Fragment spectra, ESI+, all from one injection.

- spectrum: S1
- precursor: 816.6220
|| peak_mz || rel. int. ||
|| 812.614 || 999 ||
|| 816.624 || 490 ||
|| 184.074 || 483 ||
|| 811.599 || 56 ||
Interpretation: Best ion formula, uncertain: C47H88NNaO6P+. Another ion of the same compound would help confirm this. Much of the strong signal is not assigned to this ion. RT 7.4 min.

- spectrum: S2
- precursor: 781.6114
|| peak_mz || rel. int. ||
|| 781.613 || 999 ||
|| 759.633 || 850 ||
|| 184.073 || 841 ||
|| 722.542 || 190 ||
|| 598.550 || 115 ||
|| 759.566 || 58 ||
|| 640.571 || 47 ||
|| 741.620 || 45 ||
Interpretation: Best ion formula, uncertain: C43H87N2NaO6P+. Likely class: Sphingolipids. RT 7.4 min.
Fragment ions: 722.542 C40H78NNaO6P+; 781.613 precursor

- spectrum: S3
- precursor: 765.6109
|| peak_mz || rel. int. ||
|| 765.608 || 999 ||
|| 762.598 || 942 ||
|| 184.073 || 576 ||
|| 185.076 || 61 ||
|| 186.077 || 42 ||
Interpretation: Best ion formula, uncertain: C41H86N2O8P+. RT 7.5 min.

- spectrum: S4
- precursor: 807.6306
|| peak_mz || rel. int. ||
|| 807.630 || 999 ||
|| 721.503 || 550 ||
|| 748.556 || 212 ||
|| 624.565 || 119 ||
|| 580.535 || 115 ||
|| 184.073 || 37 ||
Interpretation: Ion formula C45H89N2NaO6P+; adduct and structure open. RT 7.7 min.

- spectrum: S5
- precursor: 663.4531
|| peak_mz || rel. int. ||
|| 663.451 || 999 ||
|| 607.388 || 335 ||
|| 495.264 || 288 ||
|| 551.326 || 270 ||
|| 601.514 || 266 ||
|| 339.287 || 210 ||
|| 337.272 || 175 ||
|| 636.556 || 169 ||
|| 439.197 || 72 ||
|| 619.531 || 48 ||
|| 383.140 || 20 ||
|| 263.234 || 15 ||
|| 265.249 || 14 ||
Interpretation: Ion C42H64O4P+, likely [M+H]+ of C42H63O4P; structure open. RT 7.7 min.

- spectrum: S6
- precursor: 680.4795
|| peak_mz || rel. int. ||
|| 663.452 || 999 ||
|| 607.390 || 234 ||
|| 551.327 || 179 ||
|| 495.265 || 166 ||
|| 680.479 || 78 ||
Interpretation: Likely Tris(2,4-di-tert-butylphenyl)phosphate, CC(C)(C)c1ccc(OP(=O)(Oc2ccc(C(C)(C)C)cc2C(C)(C)C)Oc2ccc(C(C)(C)C)cc2C(C)(C)C)c(C(C)(C)C)c1 (C42H63O4P, [M+NH4]+). RT 7.7 min.
Ranked candidates for C42H63O4P [M+NH4]+: Tris(2,4-di-tert-butylphenyl)phosphate, CC(C)(C)c1ccc(OP(=O)(Oc2ccc(C(C)(C)C)cc2C(C)(C)C)Oc2ccc(C(C)(C)C)cc2C(C)(C)C)c(C(C)(C)C)c1, p=0.73; tris(3,5-ditert-butylphenyl) phosphate, CC(C)(C)c1cc(OP(=O)(Oc2cc(C(C)(C)C)cc(C(C)(C)C)c2)Oc2cc(C(C)(C)C)cc(C(C)(C)C)c2)cc(C(C)(C)C)c1, p=0.04; not listed, p=0.23
Fragment ions: 495.265 C30H40O4P+; 551.327 C34H48O4P+; 607.390 C38H56O4P+; 663.452 C42H64O4P+; 680.479 precursor

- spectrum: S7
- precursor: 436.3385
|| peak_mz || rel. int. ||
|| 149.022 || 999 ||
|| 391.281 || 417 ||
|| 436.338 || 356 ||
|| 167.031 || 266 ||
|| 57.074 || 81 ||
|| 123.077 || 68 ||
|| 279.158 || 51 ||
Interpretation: Ion C26H46NO4+, likely [M+NH4]+ of C26H42O4; structure open. RT 7.8 min.
Ranked candidates for C26H42O4 [M+NH4]+: Dinonyl phthalate, CCCCCCCCCOC(=O)c1ccccc1C(=O)OCCCCCCCCC, p=0.11; Octyl decyl phthalate, CCCCCCCCCCOC(=O)c1ccccc1C(=O)OCCCCCCCC, p=0.05; 1-O-heptyl 2-O-undecyl benzene-1,2-dicarboxylate, CCCCCCCCCCCOC(=O)c1ccccc1C(=O)OCCCCCCC, p=0.04; bis(2-ethylheptyl) benzene-1,2-dicarboxylate, CCCCCC(CC)COC(=O)c1ccccc1C(=O)OCC(CC)CCCCC, p=0.03; not listed, p=0.77
Fragment ions: 149.022 C8H5O3+; 279.158 C16H23O4+; 436.338 precursor

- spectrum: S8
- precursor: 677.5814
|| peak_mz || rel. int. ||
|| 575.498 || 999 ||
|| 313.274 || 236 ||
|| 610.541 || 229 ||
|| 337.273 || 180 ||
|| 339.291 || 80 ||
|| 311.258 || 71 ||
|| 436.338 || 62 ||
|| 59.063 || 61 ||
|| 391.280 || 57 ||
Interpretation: Best ion formula, uncertain: C41H77N2O5+. Another ion of the same compound would help confirm this. RT 7.8 min.

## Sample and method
Organism or sample type: Homo sapiens
Material: plasma
Title: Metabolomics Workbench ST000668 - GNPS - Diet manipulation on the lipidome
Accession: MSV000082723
